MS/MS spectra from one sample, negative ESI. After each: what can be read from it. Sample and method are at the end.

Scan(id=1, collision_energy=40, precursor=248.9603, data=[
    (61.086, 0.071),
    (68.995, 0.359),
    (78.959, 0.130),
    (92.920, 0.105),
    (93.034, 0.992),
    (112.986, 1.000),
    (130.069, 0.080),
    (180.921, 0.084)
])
Reads as inorganic or metal-containing ion. This scan alone may not settle the call. Eluted at 9.8 min.

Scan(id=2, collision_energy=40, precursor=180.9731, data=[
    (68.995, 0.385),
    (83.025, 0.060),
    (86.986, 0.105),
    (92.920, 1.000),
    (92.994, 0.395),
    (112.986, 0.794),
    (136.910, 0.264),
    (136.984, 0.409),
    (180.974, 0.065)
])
Ion formula C3HF3NaO4-; adduct and structure open. Another ion of the same compound would help confirm this. Eluted at 9.8 min.
Peak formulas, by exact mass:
- 68.995 = CF3-
- 86.986 = CHFNaO2-
- 112.986 = C2F3O2-
- 180.974 = precursor

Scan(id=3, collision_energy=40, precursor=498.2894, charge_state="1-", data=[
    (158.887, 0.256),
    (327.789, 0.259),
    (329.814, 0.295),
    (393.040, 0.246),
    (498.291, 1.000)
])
Ion formula probably C26H44NO6S-. Some main peaks are unassigned, so the spectrum may be mixed. Eluted at 9.8 min.

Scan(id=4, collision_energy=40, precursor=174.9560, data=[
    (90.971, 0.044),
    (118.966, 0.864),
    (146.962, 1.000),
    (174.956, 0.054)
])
Probably not a sample metabolite as such: calcium adduct ion, CaC3H3O6-. Eluted at 9.9 min.

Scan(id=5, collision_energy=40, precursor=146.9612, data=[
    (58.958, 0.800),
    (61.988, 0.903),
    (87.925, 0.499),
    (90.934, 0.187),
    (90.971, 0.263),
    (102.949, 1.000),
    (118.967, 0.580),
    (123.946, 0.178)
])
Reads as inorganic or metal-containing ion. The spectrum may be mixed. Eluted at 9.9 min.

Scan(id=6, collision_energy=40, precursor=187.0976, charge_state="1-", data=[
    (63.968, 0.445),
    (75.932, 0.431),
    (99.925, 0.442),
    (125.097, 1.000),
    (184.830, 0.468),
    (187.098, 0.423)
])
C9H15O4-; most likely C9H16O4 as [M-H]-. No structure assigned. Some main peaks are unassigned, so the spectrum may be mixed. Eluted at 9.9 min.

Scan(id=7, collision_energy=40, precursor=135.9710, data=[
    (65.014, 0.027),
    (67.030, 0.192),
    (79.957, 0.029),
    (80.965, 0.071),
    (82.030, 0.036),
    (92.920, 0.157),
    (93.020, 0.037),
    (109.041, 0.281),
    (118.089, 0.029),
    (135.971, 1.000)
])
C2H2NO4S-; most likely C2H3NO4S as [M-H]-. No structure assigned. Eluted at 9.9 min.

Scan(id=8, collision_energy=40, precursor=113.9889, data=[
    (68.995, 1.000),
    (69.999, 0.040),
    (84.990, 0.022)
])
[M-H]- of C2HF3O2, probably Trifluoroacetic acid, O=C(O)C(F)(F)F. The selected precursor is its M+1 isotope peak. Eluted at 9.7 min.

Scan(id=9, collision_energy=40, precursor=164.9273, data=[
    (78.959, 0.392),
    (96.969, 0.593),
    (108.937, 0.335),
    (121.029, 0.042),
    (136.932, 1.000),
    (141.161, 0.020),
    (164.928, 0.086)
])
Reads as inorganic or metal-containing ion. Eluted at 9.8 min.

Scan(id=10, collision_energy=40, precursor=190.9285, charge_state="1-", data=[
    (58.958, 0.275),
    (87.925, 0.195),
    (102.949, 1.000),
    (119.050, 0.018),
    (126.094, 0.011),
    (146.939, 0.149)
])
Reads as inorganic or metal-containing ion. Eluted at 9.9 min.

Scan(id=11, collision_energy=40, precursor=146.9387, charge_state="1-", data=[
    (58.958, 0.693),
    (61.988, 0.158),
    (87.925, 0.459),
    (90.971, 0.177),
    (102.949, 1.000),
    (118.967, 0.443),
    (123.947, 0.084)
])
Reads as inorganic or metal-containing ion. Eluted at 10.0 min.

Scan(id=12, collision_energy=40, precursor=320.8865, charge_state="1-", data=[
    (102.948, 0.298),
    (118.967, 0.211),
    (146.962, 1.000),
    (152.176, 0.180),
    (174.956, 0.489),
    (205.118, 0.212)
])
Reads as inorganic or metal-containing ion. Eluted at 9.7 min.

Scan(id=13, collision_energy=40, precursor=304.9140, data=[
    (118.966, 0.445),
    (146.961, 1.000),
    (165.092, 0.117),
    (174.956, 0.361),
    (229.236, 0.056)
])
Reads as inorganic or metal-containing ion. This scan alone may not settle the call. Eluted at 9.7 min.

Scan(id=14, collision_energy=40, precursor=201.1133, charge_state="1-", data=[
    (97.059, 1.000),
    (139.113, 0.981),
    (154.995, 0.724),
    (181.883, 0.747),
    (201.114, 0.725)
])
C10H17O4-; most likely C10H18O4 as [M-H]-. No structure assigned. Some main peaks are unassigned, so the spectrum may be mixed. Eluted at 9.9 min.

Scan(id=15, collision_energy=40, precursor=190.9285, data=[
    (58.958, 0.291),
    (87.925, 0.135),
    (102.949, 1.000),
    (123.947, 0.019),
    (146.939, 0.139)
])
Reads as inorganic or metal-containing ion. Eluted at 9.7 min.

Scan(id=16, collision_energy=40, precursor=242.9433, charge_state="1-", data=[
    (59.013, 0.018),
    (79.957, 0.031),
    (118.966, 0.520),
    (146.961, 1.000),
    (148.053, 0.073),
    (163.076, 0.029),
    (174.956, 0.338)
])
Reads as inorganic or metal-containing ion. This scan alone may not settle the call. Eluted at 10.0 min.

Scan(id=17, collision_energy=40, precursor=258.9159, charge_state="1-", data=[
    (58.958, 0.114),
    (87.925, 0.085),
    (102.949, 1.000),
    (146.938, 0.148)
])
Reads as inorganic or metal-containing ion. Eluted at 9.8 min.

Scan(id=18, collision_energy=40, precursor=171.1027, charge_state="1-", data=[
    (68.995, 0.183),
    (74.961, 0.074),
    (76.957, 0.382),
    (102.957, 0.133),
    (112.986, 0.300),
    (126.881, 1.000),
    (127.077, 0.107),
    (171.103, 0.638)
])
Ion formula probably C9H15O3-. This spectrum alone may not be enough to confirm it. Some main peaks are unassigned, so the spectrum may be mixed. The spectrum may be mixed. Eluted at 9.7 min.

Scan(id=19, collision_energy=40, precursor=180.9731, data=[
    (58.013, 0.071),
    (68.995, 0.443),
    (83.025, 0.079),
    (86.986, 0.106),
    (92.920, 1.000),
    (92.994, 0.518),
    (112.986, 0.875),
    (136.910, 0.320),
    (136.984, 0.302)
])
Ion formula probably C3HF3NaO4-. Another ion of the same compound would help confirm this. Eluted at 10.0 min.
Peak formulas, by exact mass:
- 68.995 = CF3-
- 86.986 = CHFNaO2-
- 112.986 = C2F3O2-
- 136.984 = C2HF3NaO2-

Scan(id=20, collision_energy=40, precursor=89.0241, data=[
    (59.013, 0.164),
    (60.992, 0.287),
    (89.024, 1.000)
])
C3H5O3-; most likely C3H6O3 as [M-H]-. No structure assigned. This scan alone may not settle the call. Eluted at 9.7 min.
Chance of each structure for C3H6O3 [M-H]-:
- 0.32 Lactic acid, CC(O)C(=O)O
- 0.13 Dihydroxyacetone, O=C(CO)CO
- 0.08 oxetane-2,2-diol, OC1(O)CCO1
- 0.06 3-hydroxypropionic acid, O=C(O)CCO
- 0.05 prop-2-ene-1,1,1-triol, C=CC(O)(O)O
- 0.36 something else
Peak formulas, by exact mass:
- 59.013 = C2H3O2-
- 60.992 = CHO3-
- 89.024 = precursor

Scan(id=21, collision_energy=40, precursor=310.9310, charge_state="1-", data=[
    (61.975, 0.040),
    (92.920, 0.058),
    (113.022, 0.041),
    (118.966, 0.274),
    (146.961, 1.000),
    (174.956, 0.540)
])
Reads as inorganic or metal-containing ion. This scan alone may not settle the call. Eluted at 9.9 min.

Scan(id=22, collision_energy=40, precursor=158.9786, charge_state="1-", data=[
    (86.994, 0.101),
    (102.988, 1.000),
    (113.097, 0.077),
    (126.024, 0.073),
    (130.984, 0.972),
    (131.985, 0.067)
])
Neutral losses: CO to 130.984. Eluted at 9.8 min.

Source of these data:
Source: Canis lupus familiaris
MS platform: Thermo Q Exactive Orbitrap
Preparation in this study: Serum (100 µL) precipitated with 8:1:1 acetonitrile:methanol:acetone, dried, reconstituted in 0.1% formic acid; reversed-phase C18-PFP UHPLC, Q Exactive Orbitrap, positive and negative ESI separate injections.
Material: serum
This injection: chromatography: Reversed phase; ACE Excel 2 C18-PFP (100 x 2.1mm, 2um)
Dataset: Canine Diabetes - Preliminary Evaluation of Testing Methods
